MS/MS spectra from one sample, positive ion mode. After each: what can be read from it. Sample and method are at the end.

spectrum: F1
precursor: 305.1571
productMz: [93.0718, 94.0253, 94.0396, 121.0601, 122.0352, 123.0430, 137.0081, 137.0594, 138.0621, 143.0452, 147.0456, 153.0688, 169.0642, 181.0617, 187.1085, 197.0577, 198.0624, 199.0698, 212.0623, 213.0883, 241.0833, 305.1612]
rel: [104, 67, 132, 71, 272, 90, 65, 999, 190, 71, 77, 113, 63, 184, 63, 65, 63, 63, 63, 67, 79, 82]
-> By mass alone: 143.0452 C5H7N2O3+, 94.0396 C4H4N3+. Tentative formulas, best first: C10H21N6O5+ (score 0.13, explains 67%). RT 125 s.

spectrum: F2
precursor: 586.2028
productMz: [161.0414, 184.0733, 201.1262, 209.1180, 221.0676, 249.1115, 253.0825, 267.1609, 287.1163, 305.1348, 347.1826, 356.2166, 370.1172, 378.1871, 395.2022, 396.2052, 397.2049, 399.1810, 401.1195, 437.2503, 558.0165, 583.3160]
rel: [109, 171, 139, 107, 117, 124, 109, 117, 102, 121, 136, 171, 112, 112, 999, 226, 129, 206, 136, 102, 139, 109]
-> Tentative formulas, best first: C30H37NO7PS+ (score 0.16, explains 91%). RT 186 s.

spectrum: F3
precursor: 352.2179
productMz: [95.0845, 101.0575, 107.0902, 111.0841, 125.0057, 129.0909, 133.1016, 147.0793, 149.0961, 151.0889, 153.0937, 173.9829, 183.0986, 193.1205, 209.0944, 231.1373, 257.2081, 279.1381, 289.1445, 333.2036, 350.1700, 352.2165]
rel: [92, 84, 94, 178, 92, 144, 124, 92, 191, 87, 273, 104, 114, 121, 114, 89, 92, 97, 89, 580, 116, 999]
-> By mass alone: 133.1016 C10H13+. RT 226 s.

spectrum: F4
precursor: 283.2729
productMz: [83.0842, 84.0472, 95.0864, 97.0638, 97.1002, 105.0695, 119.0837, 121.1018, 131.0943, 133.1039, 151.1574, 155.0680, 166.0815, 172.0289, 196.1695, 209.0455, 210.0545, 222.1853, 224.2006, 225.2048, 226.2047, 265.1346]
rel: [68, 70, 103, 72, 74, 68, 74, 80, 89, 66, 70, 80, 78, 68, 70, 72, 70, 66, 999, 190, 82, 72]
ann: [null, null, "C7H11+", null, "C7H13+", "C8H9+", null, "C9H13+", null, null, null, null, null, null, "C12H22NO+ (C5H13N lost)", null, null, null, "C14H26NO+ (C3H9N lost)", null, null, null]
-> Ion formula probably C17H35N2O+. Confidence 0.57. RT 255 s.

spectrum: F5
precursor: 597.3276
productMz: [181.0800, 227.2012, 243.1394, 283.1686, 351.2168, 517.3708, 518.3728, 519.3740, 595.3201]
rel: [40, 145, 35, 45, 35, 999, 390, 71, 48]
ann: [null, "C14H27O2+", null, null, null, "C26H54NaO8+ (SO3 lost)", null, null, null]
-> Ion formula probably C26H54NaO11S+. Confidence 0.58. RT 353 s.
Possible structures for C26H54O11S [M+Na]+ (probability): CCCCCCCCCCCCOCCOCCOCCOCCOCCOCCOCCOS(=O)(=O)O: 39%; something else: 61%

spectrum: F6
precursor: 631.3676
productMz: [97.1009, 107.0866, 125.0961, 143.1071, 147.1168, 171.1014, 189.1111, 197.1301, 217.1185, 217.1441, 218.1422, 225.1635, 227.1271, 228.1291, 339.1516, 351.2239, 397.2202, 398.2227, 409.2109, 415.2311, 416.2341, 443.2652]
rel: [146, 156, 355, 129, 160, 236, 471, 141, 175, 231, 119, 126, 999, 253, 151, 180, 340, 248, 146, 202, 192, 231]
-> By mass alone: 147.1168 C11H15+, 143.1071 C8H15O2+, 107.0866 C8H11+, 97.1009 C7H13+. RT 359 s.

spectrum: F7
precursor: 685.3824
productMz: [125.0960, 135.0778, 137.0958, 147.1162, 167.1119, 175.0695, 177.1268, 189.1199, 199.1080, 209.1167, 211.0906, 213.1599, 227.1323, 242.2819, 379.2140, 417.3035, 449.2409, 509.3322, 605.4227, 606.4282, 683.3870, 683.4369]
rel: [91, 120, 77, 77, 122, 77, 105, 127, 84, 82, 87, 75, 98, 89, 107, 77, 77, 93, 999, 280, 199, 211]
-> By mass alone: 147.1162 C11H15+. RT 368 s.

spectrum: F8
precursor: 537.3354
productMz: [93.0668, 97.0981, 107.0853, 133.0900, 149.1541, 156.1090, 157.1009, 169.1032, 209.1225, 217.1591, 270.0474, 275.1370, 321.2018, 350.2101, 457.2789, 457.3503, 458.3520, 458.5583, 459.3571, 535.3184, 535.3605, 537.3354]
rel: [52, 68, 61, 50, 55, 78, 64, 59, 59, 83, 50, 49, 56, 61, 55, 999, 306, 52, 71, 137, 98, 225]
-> Ion formula probably C29H49N2O5S+. RT 382 s.

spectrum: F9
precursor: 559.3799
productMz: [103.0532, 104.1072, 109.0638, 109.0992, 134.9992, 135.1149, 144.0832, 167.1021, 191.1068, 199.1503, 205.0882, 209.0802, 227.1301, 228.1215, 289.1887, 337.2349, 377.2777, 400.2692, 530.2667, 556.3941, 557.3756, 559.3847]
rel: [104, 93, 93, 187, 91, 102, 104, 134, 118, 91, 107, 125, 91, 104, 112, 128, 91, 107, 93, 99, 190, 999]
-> Ion formula probably C28H56NaO9+. Another ion of the same compound would help confirm this. RT 414 s.

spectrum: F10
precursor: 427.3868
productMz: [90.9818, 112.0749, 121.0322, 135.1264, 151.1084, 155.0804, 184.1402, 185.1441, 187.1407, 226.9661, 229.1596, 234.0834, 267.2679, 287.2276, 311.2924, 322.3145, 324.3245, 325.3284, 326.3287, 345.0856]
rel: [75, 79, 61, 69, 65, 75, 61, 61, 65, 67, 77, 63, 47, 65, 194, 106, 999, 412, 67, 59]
ann: [null, "C6H10NO+", null, null, "C5H15N2O3+", null, null, null, null, null, "C16H21O+", null, "C18H35O+", null, null, null, "C21H42NO+", null, null, null]
-> Likely formula C25H50N2O3 ([M+H]+, ion C25H51N2O3+). This scan alone may not settle the call. Confidence 0.71. RT 419 s.
Possible structures for C25H50N2O3 [M+H]+ (probability): carboxymethyl-dimethyl-[3-(octadecanoylamino)propyl]azanium, CCCCCCCCCCCCCCCCCC(=O)NCCC[N+](C)(C)CC(=O)[O-]: 36%; CC(C)CCCCCCCCCCCCCCC(=O)NCCC[N+](C)(C)CC(=O)[O-]: 9%; something else: 55%

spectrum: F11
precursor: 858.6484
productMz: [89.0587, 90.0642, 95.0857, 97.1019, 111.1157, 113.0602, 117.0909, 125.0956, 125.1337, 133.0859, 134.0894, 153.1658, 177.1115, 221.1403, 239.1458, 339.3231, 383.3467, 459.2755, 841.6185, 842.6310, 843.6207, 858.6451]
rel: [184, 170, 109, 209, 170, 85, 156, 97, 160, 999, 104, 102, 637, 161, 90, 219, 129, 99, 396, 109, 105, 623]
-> Losses from the precursor: NH3 to 841.6185. By mass alone: 113.0602 C6H9O2+, 97.1019 C7H13+, 95.0857 C7H11+. RT 467 s.

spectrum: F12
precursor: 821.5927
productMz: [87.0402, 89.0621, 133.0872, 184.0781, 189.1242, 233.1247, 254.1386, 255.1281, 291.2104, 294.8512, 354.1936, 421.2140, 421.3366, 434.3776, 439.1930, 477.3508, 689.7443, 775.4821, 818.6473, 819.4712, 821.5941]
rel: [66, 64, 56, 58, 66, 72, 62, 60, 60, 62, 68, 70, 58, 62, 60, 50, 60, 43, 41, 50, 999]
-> Ion formula probably C42H86NaO13+. Another ion of the same compound would help confirm this. RT 497 s.

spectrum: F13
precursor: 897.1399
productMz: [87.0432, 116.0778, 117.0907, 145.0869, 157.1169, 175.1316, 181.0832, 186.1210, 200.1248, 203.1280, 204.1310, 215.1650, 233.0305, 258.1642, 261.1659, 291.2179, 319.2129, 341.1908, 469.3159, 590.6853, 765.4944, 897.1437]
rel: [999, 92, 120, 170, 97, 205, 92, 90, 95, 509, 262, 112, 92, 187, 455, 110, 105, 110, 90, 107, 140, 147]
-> By mass alone: 145.0869 C7H13O3+, 87.0432 C4H7O2+. RT 550 s.

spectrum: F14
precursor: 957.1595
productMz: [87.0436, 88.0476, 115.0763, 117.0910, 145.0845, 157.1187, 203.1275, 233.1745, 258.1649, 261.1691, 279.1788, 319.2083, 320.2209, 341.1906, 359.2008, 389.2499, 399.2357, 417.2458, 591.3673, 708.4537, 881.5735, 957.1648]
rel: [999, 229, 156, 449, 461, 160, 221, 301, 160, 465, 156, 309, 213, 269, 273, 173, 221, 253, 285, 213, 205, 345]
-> By mass alone: 115.0763 C6H11O2+, 87.0436 C4H7O2+. RT 567 s.

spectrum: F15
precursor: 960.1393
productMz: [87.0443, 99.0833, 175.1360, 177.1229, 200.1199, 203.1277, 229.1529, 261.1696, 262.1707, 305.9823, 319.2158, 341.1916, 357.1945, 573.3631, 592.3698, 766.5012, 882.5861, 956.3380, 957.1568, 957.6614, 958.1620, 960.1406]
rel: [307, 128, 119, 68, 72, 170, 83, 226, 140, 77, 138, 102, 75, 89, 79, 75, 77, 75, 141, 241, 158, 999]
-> By mass alone: 87.0443 C4H7O2+. RT 567 s.

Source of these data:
Sample origin: Homo sapiens
Instrument: maXis
Extract: methanol 100%
Material: hand skin swab
Clinical group: transplant recipients, chronic illness
Side: Left
Time: clinic visit
Method: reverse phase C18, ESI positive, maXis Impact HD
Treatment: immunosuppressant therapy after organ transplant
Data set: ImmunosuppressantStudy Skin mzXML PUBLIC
